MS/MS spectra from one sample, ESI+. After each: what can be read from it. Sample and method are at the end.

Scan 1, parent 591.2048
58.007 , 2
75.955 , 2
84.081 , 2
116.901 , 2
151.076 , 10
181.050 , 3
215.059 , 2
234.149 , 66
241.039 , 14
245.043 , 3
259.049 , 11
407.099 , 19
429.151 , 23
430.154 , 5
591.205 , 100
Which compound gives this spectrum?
Tentatively O=C(NC1CCN(C2CCC(C(F)(F)F)CC2)CC1)c1cc(-c2c(O)cc(O)cc2Oc2ccc([N+](=O)[O-])cc2)on1 (C28H29F3N4O7, [M+H]+). It comes off at 115 s.
Peak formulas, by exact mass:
151.076 C9H11O2+
245.043 C11H8F3O3+
591.205 precursor
Structure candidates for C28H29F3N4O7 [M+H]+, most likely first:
O=C(NC1CCN(C2CCC(C(F)(F)F)CC2)CC1)c1cc(-c2c(O)cc(O)cc2Oc2ccc([N+](=O)[O-])cc2)on1: 66%
not listed: 34%

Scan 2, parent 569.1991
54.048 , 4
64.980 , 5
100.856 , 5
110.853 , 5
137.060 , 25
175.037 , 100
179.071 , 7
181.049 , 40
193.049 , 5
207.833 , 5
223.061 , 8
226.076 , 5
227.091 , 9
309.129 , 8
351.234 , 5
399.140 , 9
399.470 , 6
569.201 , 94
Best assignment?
Formula candidates: C23H38O14P+ (score 0.48, explains 76%); C28H34NaO11+ (score 0.34, explains 76%). It comes off at 131 s.

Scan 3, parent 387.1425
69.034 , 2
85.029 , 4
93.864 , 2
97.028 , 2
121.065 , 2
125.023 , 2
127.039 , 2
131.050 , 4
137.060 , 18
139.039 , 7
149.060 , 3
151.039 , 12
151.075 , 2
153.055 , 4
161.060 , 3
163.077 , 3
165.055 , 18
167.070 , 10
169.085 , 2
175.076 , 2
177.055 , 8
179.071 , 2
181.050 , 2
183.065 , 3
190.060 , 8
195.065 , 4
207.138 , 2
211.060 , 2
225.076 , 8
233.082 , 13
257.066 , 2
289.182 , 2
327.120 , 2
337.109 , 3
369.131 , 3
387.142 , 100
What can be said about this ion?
Best ion formula, uncertain: C21H23O7+. It comes off at 142 s.
Peak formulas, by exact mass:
69.034 C4H5O+
85.029 C4H5O2+
97.028 C5H5O2+
121.065 C8H9O+
125.023 C6H5O3+
127.039 C6H7O3+
131.050 C9H7O+
137.060 C8H9O2+
139.039 C7H7O3+
149.060 C9H9O2+
151.039 C8H7O3+
151.075 C9H11O2+
153.055 C8H9O3+
161.060 C10H9O2+
163.077 C10H11O2+
165.055 C9H9O3+
167.070 C9H11O3+
175.076 C11H11O2+
177.055 C10H9O3+
179.071 C10H11O3+
181.050 C9H9O4+
183.065 C9H11O4+
195.065 C10H11O4+ (loss of C11H12O3)
207.138 C13H19O2+ (loss of C8H4O5)
211.060 C10H11O5+ (loss of C11H12O2)
225.076 C11H13O5+ (loss of C10H10O2)
233.082 C13H13O4+ (loss of C8H10O3)
257.066 C11H13O7+ (loss of C10H10)
337.109 C20H17O5+ (loss of CH6O2)
387.142 precursor
Structure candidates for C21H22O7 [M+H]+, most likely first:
Magnolone, COc1ccc(C(=O)C2COC(c3ccc4c(c3)OCO4)C2CO)cc1OC: 6%
COc1cc(C2CC3(O)CC(OC3=O)C2c2ccc(O)c(OC)c2)ccc1O: 4%
not listed: 90%

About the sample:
Instrument: Q Exactive
Study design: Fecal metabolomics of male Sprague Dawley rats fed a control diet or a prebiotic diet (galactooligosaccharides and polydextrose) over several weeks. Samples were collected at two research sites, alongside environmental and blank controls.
Material: bedding
Run type: medium control
Title: ONR RatStudy
Accession: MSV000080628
